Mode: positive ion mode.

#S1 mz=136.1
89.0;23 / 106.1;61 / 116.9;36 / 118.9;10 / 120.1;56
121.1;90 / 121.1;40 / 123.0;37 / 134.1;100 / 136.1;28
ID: Ion formula probably C9H14N+. A better scan would help confirm this. Retention 7.5 min.

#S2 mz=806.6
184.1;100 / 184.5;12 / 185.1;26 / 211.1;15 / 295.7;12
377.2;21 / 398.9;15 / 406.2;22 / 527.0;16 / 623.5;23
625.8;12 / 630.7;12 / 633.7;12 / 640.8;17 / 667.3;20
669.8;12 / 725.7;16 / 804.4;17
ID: Ion formula probably C46H81NO8P+. A better scan would help confirm this. Retention 7.3 min.

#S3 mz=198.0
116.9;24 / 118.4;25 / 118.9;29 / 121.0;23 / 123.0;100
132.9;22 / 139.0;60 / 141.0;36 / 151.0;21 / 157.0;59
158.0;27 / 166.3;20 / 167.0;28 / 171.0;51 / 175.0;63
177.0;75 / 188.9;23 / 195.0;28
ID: Reads as inorganic or metal-containing ion. A better scan would help confirm this. Estimated probability 0.74. Retention 7.3 min.

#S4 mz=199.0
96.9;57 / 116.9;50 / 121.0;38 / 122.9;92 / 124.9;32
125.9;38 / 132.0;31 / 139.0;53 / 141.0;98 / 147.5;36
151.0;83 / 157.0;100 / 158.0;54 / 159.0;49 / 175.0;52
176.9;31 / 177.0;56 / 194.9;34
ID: Reads as inorganic or metal-containing ion. A better scan would help confirm this. Estimated probability 0.59. Retention 7.1 min.

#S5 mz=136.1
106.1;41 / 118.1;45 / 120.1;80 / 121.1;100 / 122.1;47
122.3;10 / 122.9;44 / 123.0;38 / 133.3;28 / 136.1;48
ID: The ion is C9H14N+. A better scan would help confirm this. Retention 6.8 min.

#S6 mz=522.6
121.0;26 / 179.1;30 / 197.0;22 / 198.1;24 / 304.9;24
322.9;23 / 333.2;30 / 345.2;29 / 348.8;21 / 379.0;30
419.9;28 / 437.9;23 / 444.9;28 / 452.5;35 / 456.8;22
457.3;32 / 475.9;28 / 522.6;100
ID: Ion formula probably C36H76N+. A better scan would help confirm this. Retention 7.8 min.

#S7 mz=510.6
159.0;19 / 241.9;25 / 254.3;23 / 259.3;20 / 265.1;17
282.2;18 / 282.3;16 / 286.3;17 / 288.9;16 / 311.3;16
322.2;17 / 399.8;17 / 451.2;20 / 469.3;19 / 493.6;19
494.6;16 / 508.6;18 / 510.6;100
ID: Ion formula probably C34H72NO+. A better scan would help confirm this. Retention 8.8 min.

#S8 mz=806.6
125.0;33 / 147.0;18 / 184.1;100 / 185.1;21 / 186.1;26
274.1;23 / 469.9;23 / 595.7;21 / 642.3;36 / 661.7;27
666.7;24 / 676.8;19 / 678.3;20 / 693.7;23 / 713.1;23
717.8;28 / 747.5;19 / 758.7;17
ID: Ion formula probably C46H81NO8P+. A better scan would help confirm this. Retention 7.3 min.

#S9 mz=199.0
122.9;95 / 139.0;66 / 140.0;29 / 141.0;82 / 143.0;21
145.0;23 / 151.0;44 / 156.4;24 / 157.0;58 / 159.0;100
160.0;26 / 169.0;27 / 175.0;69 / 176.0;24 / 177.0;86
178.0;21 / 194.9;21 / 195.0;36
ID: Reads as inorganic or metal-containing ion. A better scan would help confirm this. Estimated probability 0.78. Retention 7.0 min.

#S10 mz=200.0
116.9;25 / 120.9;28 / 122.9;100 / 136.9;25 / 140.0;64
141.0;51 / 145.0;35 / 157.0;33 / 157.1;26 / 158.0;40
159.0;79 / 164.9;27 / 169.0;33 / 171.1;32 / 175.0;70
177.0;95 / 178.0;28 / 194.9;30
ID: Reads as inorganic or metal-containing ion. A better scan would help confirm this. Estimated probability 0.63. Retention 7.2 min.

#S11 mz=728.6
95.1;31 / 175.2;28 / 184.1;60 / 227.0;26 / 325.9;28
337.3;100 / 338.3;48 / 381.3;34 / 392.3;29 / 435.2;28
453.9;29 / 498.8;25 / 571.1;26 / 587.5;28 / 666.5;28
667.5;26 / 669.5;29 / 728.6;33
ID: Ion formula probably C41H79NO7P+. A better scan would help confirm this. Retention 8.8 min.

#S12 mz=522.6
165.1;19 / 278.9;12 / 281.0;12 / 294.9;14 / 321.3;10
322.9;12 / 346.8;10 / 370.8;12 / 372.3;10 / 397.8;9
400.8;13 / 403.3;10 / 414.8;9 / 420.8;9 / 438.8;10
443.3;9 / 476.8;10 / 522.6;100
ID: Ion formula probably C36H76N+. A better scan would help confirm this. Retention 7.8 min.

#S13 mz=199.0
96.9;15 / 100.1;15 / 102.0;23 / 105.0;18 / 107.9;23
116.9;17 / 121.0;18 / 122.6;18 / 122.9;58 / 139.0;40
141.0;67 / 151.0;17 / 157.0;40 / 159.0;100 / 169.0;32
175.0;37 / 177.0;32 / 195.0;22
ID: Reads as inorganic or metal-containing ion. A better scan would help confirm this. Estimated probability 0.74. Retention 7.1 min.

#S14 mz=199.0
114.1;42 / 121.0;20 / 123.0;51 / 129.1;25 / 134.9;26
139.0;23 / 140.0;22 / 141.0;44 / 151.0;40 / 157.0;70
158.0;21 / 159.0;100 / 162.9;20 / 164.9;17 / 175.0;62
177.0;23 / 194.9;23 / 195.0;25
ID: Reads as inorganic or metal-containing ion. A better scan would help confirm this. Estimated probability 0.78. Retention 7.3 min.

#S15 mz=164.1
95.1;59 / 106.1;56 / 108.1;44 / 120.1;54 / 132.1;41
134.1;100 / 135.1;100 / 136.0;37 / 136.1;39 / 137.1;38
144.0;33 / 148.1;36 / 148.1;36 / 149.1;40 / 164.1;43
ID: Ion formula probably C11H18N+. A better scan would help confirm this. Retention 8.9 min.

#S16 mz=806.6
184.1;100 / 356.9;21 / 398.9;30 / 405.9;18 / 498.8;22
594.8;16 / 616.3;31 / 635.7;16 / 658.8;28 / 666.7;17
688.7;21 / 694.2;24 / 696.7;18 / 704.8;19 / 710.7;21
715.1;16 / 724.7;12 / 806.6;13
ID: Ion formula probably C46H81NO8P+. A better scan would help confirm this. Retention 7.2 min.

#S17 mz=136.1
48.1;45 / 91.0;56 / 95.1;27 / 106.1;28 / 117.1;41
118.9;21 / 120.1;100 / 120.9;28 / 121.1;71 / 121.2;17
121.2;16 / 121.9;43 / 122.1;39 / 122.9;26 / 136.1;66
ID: Ion formula probably C9H14N+. A better scan would help confirm this. Retention 7.5 min.

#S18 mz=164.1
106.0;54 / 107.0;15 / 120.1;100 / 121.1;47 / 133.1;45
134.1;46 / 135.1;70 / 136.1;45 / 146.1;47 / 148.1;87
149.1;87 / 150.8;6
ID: Ion formula probably C11H18N+. A better scan would help confirm this. Retention 8.3 min.

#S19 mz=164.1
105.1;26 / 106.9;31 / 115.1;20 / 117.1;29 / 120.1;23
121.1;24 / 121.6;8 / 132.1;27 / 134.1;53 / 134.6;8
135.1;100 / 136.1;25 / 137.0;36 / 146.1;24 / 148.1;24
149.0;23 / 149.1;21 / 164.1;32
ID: The ion is C11H18N+. A better scan would help confirm this. Retention 8.3 min.

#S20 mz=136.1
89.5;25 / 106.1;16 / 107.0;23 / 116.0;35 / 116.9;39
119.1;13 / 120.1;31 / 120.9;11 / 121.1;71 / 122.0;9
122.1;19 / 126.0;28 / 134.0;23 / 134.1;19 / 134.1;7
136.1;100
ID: Ion formula probably C9H14N+. A better scan would help confirm this. Retention 6.9 min.

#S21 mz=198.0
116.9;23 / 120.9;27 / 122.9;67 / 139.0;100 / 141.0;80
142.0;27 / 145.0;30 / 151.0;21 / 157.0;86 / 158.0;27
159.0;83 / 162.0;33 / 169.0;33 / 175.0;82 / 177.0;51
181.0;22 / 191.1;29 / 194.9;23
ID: Reads as inorganic or metal-containing ion. A better scan would help confirm this. Estimated probability 0.74. Retention 7.1 min.

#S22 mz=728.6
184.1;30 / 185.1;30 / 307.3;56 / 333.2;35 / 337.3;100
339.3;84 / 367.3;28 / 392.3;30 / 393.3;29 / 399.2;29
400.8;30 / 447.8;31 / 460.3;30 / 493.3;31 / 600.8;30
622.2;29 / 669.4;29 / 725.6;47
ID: Ion formula probably C41H79NO7P+. A better scan would help confirm this. Retention 8.8 min.

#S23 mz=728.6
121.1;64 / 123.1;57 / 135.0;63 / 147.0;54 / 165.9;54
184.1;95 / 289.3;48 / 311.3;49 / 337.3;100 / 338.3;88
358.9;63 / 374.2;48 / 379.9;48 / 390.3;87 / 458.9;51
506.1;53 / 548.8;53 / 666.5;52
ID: Ion formula probably C41H79NO7P+. A better scan would help confirm this. Retention 8.7 min.

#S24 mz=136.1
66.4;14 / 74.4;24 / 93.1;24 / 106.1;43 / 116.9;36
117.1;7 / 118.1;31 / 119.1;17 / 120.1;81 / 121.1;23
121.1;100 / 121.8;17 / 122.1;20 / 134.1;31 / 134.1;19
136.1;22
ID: Ion formula probably C9H14N+. A better scan would help confirm this. Retention 7.5 min.

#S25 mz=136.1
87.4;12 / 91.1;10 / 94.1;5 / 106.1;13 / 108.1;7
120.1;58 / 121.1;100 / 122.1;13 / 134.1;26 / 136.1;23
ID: Ion formula probably C9H14N+. A better scan would help confirm this. Estimated probability 0.75. Retention 8.6 min.

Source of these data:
MS platform: maXis
Study design: Mucus samples from cystic fibrosis patients (paired lung and sinus), non-CF sinusitis patients and healthy controls were profiled by LC-MS/MS. The design allows comparing sample site (lung vs sinus) within patients.
Run type: blank
Project: CF sinusitis samples
Repository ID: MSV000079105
